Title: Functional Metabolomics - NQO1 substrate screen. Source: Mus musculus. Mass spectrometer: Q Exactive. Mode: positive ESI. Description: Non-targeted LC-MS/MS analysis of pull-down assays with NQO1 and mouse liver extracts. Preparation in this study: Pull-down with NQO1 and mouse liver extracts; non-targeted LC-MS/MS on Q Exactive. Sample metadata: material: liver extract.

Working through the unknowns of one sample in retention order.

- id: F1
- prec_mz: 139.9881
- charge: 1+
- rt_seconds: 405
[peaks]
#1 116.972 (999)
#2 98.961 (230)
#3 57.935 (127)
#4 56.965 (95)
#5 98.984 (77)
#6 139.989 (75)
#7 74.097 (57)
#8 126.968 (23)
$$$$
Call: Probably not a sample metabolite as such: nickel adduct ion, NiC4H6N2+.

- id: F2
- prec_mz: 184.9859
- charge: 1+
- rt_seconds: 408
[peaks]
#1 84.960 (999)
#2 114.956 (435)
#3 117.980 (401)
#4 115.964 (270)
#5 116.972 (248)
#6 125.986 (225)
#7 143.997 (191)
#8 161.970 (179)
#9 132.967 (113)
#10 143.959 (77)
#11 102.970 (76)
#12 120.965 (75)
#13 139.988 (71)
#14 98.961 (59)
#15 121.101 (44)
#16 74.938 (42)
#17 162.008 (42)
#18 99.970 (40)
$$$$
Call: Likely inorganic or metal-containing ion.

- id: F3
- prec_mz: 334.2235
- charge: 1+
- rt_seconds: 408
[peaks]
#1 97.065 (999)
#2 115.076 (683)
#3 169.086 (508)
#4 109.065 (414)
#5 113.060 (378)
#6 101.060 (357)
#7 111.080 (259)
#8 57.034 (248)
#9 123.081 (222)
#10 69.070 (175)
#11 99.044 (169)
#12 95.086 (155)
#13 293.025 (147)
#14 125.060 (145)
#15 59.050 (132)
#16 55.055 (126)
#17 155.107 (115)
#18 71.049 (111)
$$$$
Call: Likely formula C16H28O6 ([M+NH4]+, ion C16H32NO6+).
Fragment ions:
- 169.086 C9H13O3+ (loss of C7H19NO3)
- 155.107 C9H15O2+ (loss of C7H17NO4)
- 125.060 C7H9O2+
- 123.081 C8H11O+
- 115.076 C6H11O2+
- 113.060 C6H9O2+
- 111.080 C7H11O+
- 109.065 C7H9O+
- 101.060 C5H9O2+
- 99.044 C5H7O2+
- 97.065 C6H9O+
- 95.086 C7H11+
- 71.049 C4H7O+
- 69.070 C5H9+
- 59.050 C3H7O+
- 57.034 C3H5O+
- 55.055 C4H7+

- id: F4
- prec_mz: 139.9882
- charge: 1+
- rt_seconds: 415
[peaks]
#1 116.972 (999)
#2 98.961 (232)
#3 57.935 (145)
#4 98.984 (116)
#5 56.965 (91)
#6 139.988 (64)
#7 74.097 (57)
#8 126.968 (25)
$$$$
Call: Likely inorganic or metal-containing ion.

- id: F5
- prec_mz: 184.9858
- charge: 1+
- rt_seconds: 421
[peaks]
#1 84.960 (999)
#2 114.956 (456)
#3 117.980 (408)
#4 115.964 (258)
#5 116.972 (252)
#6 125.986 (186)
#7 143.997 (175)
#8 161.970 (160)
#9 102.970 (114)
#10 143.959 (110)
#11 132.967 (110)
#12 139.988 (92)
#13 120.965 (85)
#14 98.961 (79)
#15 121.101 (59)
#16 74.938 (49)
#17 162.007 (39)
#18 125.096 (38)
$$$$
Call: Likely inorganic or metal-containing ion.

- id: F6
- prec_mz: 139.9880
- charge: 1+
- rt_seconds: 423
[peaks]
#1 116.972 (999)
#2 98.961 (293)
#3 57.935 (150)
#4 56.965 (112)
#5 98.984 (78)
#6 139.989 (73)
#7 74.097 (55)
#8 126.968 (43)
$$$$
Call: Likely inorganic or metal-containing ion. A better scan would help confirm this.

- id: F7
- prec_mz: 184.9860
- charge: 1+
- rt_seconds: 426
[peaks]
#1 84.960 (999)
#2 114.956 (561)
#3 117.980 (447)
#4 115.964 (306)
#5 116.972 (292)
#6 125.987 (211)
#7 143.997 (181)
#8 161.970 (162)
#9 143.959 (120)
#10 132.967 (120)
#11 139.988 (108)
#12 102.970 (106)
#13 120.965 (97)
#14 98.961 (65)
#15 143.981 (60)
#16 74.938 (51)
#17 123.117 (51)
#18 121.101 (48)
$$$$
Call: Likely inorganic or metal-containing ion.

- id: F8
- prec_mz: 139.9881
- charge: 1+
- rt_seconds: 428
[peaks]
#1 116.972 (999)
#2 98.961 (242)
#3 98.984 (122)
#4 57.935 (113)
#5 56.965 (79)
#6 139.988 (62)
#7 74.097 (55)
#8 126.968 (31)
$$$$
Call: Likely inorganic or metal-containing ion.

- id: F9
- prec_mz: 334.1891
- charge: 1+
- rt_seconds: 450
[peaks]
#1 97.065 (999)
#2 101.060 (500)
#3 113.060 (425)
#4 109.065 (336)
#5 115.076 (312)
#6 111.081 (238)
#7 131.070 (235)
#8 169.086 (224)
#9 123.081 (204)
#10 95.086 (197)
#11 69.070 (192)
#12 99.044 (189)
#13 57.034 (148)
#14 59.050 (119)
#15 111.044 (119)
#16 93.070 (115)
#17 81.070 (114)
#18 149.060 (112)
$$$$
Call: By mass alone: 115.076 C6H11O2+, 109.065 C7H9O+, 99.044 C5H7O2+, 97.065 C6H9O+, 95.086 C7H11+, 93.070 C7H9+, 81.070 C6H9+, 69.070 C5H9+, 59.050 C3H7O+, 57.034 C3H5O+. No formula scored well. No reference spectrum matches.

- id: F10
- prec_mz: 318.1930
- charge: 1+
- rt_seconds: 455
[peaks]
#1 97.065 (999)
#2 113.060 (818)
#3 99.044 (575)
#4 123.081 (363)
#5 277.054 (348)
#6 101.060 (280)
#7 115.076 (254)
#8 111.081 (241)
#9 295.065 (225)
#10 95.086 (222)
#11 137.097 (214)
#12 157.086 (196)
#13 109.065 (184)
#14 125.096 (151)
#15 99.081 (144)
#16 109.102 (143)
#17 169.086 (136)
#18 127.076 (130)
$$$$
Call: Likely formula C15H24O6 ([M+NH4]+, ion C15H28NO6+).
Fragment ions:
- 169.086 C9H13O3+ (loss of C6H15NO3)
- 157.086 C8H13O3+ (loss of C7H15NO3)
- 137.097 C9H13O+ (loss of C6H15NO5)
- 127.076 C7H11O2+ (loss of C8H17NO4)
- 125.096 C8H13O+ (loss of C7H15NO5)
- 123.081 C8H11O+ (loss of C7H17NO5)
- 115.076 C6H11O2+
- 113.060 C6H9O2+
- 111.081 C7H11O+
- 109.102 C8H13+
- 109.065 C7H9O+
- 101.060 C5H9O2+
- 99.081 C6H11O+
- 99.044 C5H7O2+
- 97.065 C6H9O+
- 95.086 C7H11+

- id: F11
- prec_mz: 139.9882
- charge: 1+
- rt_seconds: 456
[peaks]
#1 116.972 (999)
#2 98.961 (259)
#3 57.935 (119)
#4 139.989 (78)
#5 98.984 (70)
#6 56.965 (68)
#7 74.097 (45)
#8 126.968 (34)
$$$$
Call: Likely inorganic or metal-containing ion.

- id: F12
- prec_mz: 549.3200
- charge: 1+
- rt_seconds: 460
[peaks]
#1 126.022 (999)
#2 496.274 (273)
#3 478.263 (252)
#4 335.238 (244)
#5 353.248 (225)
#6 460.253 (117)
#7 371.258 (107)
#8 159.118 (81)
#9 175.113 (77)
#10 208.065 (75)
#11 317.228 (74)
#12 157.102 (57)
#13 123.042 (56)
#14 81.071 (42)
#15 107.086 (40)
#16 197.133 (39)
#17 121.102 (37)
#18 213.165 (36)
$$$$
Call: Best ion formula, uncertain: C26H49N2O8S+. A better scan would help confirm this.
Fragment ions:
- 496.274 C26H42NO6S+ (loss of 2 H2O + NH3)
- 478.263 C26H40NO5S+ (loss of H9NO3)
- 460.253 C26H38NO4S+ (loss of H11NO4)
- 371.258 C24H35O3+ (loss of C2H14N2O5S)
- 317.228 C16H33N2O2S+
- 208.065 C7H14NO4S+
- 175.113 C12H15O+
- 159.118 C12H15+
- 157.102 C12H13+
- 126.022 C2H8NO3S+
- 107.086 C8H11+
- 81.071 C6H9+

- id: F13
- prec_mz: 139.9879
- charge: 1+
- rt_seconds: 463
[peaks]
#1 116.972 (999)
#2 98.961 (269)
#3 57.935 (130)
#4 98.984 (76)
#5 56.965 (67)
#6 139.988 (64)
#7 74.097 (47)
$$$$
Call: Likely inorganic or metal-containing ion.

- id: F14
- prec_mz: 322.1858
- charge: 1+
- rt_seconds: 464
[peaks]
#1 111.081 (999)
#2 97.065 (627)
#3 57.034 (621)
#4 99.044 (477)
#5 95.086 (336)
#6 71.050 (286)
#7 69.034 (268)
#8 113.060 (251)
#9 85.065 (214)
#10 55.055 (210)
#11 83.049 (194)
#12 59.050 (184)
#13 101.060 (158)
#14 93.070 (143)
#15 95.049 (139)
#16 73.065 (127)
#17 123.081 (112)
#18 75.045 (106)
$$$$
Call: Likely formula C14H24O7 ([M+NH4]+, ion C14H28NO7+).
Fragment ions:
- 123.081 C8H11O+ (loss of C6H17NO6)
- 113.060 C6H9O2+
- 111.081 C7H11O+
- 101.060 C5H9O2+
- 99.044 C5H7O2+
- 97.065 C6H9O+
- 95.086 C7H11+
- 95.049 C6H7O+
- 93.070 C7H9+
- 85.065 C5H9O+
- 83.049 C5H7O+
- 75.045 C3H7O2+
- 73.065 C4H9O+
- 71.050 C4H7O+
- 69.034 C4H5O+
- 59.050 C3H7O+
- 57.034 C3H5O+
- 55.055 C4H7+

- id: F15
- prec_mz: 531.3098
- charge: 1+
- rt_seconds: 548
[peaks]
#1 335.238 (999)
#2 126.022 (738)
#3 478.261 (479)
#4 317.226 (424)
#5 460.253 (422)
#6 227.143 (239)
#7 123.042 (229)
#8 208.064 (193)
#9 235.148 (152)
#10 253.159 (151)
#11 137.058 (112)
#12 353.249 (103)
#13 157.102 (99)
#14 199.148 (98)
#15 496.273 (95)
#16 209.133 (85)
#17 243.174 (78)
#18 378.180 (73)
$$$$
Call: Likely formula C26H43NO7S ([M+NH4]+, ion C26H47N2O7S+). Likely class: Steroids and steroid derivatives.
Fragment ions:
- 496.273 C26H42NO6S+ (loss of H2O + NH3)
- 478.261 C26H40NO5S+ (loss of 2 H2O + NH3)
- 460.253 C26H38NO4S+ (loss of H9NO3)
- 243.174 C17H23O+
- 227.143 C16H19O+
- 208.064 C7H14NO4S+
- 199.148 C15H19+
- 157.102 C12H13+
- 126.022 C2H8NO3S+
Candidates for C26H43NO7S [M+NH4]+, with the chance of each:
- 7-oxo-taurodeoxycholate, CC(CCC(=O)NCCS(=O)(=O)O)C1CCC2C3C(=O)CC4CC(O)CCC4(C)C3CC(O)C12C: 0.39
- none of these: 0.61

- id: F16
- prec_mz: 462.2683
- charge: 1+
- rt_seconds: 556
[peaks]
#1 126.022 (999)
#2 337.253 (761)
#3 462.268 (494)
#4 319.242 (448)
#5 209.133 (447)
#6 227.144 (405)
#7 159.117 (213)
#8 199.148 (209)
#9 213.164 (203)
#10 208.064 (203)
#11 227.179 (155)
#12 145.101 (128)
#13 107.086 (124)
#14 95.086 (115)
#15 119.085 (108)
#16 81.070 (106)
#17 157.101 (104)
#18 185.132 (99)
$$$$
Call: Best ion formula, uncertain: C26H40NO4S+.
Fragment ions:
- 462.268 precursor
- 337.253 C24H33O+ (loss of C2H7NO3S)
- 319.242 C24H31+ (loss of C2H9NO4S)
- 227.179 C17H23+
- 227.144 C16H19O+
- 213.164 C16H21+
- 209.133 C16H17+
- 208.064 C7H14NO4S+
- 199.148 C15H19+
- 185.132 C14H17+
- 159.117 C12H15+
- 157.101 C12H13+
- 145.101 C11H13+
- 126.022 C2H8NO3S+
- 119.085 C9H11+
- 107.086 C8H11+
- 95.086 C7H11+
- 81.070 C6H9+

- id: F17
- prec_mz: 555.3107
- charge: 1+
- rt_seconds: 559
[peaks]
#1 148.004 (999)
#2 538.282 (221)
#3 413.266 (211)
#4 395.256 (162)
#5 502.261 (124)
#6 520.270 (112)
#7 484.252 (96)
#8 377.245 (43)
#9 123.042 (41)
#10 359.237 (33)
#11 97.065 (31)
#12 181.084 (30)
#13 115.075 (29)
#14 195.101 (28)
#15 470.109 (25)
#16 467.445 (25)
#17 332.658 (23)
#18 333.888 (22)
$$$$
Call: Precursor loses NH3 to 538.282. Candidate ion formulas, none certain: C26H48N2NaO7S+ 0.12. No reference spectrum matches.

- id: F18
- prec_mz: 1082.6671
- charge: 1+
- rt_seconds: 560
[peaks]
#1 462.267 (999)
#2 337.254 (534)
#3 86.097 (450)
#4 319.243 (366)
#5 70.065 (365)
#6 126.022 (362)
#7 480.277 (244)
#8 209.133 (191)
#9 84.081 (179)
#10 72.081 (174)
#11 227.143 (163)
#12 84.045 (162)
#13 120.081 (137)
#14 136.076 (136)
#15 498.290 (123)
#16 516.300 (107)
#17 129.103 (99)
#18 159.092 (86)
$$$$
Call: By mass alone: 159.092 C10H11N2+, 136.076 C8H10NO+, 129.103 C6H13N2O+, 120.081 C8H10N+, 86.097 C5H12N+, 84.081 C5H10N+, 84.045 C4H6NO+, 72.081 C4H10N+, 70.065 C4H8N+. Commonly read as 86.097 (leucine or isoleucine immonium), 84.081 (lysine or pipecolate immonium), 84.045 (glutamate or glutamine fragment), though other structures fit. No formula scored well. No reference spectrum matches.

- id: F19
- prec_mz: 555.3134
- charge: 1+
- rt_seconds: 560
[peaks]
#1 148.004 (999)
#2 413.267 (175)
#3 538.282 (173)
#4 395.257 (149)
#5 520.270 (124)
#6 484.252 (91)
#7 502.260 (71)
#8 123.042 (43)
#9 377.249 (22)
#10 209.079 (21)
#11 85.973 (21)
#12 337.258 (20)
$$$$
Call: Candidate ion formulas, none certain: C32H44KN4O2+ 0.45. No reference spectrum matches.

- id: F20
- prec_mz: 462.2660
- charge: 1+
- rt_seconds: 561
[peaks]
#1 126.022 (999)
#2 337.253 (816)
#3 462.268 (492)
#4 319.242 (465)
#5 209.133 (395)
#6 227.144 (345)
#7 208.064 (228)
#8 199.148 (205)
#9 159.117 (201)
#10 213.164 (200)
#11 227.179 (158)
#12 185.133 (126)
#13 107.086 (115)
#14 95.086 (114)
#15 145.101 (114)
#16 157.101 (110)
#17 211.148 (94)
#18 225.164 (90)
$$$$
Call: Best ion formula, uncertain: C26H40NO4S+.
Fragment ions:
- 462.268 precursor
- 337.253 C24H33O+ (loss of C2H7NO3S)
- 319.242 C24H31+ (loss of C2H9NO4S)
- 227.179 C17H23+
- 227.144 C16H19O+
- 225.164 C17H21+
- 213.164 C16H21+
- 211.148 C16H19+
- 209.133 C16H17+
- 208.064 C7H14NO4S+
- 199.148 C15H19+
- 185.133 C14H17+
- 159.117 C12H15+
- 157.101 C12H13+
- 145.101 C11H13+
- 126.022 C2H8NO3S+
- 107.086 C8H11+
- 95.086 C7H11+

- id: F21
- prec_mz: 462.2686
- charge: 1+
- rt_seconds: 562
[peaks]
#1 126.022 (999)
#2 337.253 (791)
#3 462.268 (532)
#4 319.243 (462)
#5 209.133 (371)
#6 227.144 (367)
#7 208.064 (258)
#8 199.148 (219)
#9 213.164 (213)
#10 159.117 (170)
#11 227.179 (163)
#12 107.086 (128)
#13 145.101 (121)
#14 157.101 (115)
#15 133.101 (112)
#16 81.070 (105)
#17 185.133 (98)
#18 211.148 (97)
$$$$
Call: Best ion formula, uncertain: C26H40NO4S+.
Fragment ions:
- 462.268 precursor
- 337.253 C24H33O+ (loss of C2H7NO3S)
- 319.243 C24H31+ (loss of C2H9NO4S)
- 227.179 C17H23+
- 227.144 C16H19O+
- 213.164 C16H21+
- 211.148 C16H19+
- 209.133 C16H17+
- 208.064 C7H14NO4S+
- 199.148 C15H19+
- 185.133 C14H17+
- 159.117 C12H15+
- 157.101 C12H13+
- 145.101 C11H13+
- 133.101 C10H13+
- 126.022 C2H8NO3S+
- 107.086 C8H11+
- 81.070 C6H9+

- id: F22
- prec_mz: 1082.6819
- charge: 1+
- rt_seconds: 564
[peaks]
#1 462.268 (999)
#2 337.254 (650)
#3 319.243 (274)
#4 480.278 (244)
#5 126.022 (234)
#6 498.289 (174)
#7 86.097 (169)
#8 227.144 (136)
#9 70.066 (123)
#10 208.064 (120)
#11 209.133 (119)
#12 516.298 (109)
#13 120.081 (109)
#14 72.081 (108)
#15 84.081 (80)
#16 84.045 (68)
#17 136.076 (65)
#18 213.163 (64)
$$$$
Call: By mass alone: 136.076 C8H10NO+, 120.081 C8H10N+, 86.097 C5H12N+, 84.081 C5H10N+, 84.045 C4H6NO+, 72.081 C4H10N+, 70.066 C4H8N+. Commonly read as 86.097 (leucine or isoleucine immonium), though other structures fit. No formula scored well. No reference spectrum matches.

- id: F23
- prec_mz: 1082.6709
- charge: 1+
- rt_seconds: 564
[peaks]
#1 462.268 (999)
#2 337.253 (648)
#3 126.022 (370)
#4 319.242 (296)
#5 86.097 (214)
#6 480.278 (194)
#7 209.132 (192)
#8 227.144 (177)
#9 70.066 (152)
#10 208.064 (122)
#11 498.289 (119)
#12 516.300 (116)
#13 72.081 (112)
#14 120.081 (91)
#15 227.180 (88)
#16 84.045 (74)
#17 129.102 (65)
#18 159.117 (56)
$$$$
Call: By mass alone: 159.117 C12H15+, 129.102 C6H13N2O+, 120.081 C8H10N+, 86.097 C5H12N+, 84.045 C4H6NO+, 72.081 C4H10N+, 70.066 C4H8N+. Commonly read as 86.097 (leucine or isoleucine immonium), 70.066 (proline immonium), though other structures fit. No formula scored well. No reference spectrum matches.

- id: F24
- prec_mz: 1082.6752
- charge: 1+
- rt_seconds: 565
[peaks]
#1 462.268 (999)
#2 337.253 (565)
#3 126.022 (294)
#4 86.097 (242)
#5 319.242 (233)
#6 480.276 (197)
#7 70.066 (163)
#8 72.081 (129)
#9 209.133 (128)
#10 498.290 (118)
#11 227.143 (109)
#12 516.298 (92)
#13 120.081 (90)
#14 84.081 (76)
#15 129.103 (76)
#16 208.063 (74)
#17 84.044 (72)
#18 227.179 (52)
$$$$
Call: By mass alone: 129.103 C6H13N2O+, 120.081 C8H10N+, 86.097 C5H12N+, 84.081 C5H10N+, 84.044 C4H6NO+, 72.081 C4H10N+, 70.066 C4H8N+. Commonly read as 86.097 (leucine or isoleucine immonium), 70.066 (proline immonium), though other structures fit. No formula scored well. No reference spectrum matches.

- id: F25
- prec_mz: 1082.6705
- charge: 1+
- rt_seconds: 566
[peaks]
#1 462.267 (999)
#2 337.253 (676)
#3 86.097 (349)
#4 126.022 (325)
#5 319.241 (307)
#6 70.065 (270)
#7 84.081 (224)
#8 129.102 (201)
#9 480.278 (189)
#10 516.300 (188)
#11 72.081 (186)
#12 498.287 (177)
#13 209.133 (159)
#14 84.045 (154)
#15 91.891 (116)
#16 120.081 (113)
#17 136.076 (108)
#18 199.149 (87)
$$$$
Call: By mass alone: 136.076 C8H10NO+, 120.081 C8H10N+, 86.097 C5H12N+, 84.081 C5H10N+, 84.045 C4H6NO+, 72.081 C4H10N+, 70.065 C4H8N+. Commonly read as 86.097 (leucine or isoleucine immonium), 84.081 (lysine or pipecolate immonium), 84.045 (glutamate or glutamine fragment), though other structures fit. No formula scored well. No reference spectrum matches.
